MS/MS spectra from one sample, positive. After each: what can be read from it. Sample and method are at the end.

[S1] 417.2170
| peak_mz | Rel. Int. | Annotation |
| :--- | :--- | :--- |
| 110.0684 | 9 |  |
| 129.1021 | 12 | C6H13N2O+ |
| 136.0765 | 9 |  |
| 143.1177 | 10 | C7H15N2O+ |
| 153.1018 | 99 | C8H13N2O+ |
| 168.0751 | 10 | C7H10N3O2+ |
| 172.1158 | 9 | C9H18NS+ |
| 173.0885 | 9 |  |
| 175.1179 | 12 | C6H15N4O2+ |
| 189.1255 | 8 | C13H17O+ |
| 201.1065 | 100 |  |
| 217.1364 | 39 | C10H21N2OS+ |
| 226.1177 | 10 | C10H16N3O3+ |
| 229.1023 | 25 | C15H17S+ |
| 233.1292 | 10 |  |
| 245.1326 | 8 |  |
| 400.2296 | 22 |  |
| 401.2348 | 9 |  |
Annotation: Likely formula C18H32N4O5S ([M+H]+, ion C18H33N4O5S+). Confidence 0.94. Retention time: 2.6 min.

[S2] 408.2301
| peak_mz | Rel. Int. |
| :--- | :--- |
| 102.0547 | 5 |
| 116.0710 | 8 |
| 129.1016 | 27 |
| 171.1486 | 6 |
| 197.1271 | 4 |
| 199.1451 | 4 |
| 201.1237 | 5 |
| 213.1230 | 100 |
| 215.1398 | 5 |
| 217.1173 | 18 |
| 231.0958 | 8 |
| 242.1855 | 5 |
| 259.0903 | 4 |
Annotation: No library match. No formula scored well. By mass alone: 116.0710 C5H10NO2+, 102.0547 C4H8NO2+. Retention time: 2.2 min.

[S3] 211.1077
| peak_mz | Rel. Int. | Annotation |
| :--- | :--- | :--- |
| 83.0593 | 10 | C4H7N2+ |
| 84.0447 | 7 | C4H6NO+ |
| 84.0805 | 12 | C5H10N+ |
| 85.0414 | 28 |  |
| 86.0972 | 31 | C5H12N+ |
| 96.0824 | 12 |  |
| 98.0537 | 8 |  |
| 106.0688 | 8 |  |
| 110.0754 | 16 |  |
| 113.0330 | 16 | C4H5N2O2+ loss of C6H10O |
| 113.1071 | 100 | C6H13N2+ loss of C4H2O3 |
| 120.0797 | 13 | C8H10N+ loss of C2H5NO3 |
| 121.0826 | 7 |  |
| 131.0558 | 6 |  |
| 137.0501 | 8 |  |
| 141.1024 | 48 | C7H13N2O+ loss of C3H2O2 |
| 152.1411 | 6 |  |
| 154.0760 | 6 |  |
Annotation: Likely formula C10H14N2O3 ([M+H]+, ion C10H15N2O3+). Confidence 0.82. Retention time: 0.8 min.

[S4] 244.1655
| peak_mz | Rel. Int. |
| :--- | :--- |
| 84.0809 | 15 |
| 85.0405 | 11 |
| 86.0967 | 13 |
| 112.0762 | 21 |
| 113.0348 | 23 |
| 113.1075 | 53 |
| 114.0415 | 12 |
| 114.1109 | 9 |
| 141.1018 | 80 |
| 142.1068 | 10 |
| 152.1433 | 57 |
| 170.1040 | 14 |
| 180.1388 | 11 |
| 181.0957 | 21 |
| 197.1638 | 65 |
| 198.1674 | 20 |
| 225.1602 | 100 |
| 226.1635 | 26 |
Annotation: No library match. No formula scored well. By mass alone: 152.1433 C10H18N+, 113.1075 C6H13N2+, 112.0762 C6H10NO+, 86.0967 C5H12N+, 85.0405 C3H5N2O+, 84.0809 C5H10N+. Retention time: 0.6 min.

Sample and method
Organism or sample type: Staphylococcus aureus
Mass spectrometer: impact
Sample: strain: TCH1516; time: 3.5 h; method: positive polarity, MS2; medium: CA-MHB
Project: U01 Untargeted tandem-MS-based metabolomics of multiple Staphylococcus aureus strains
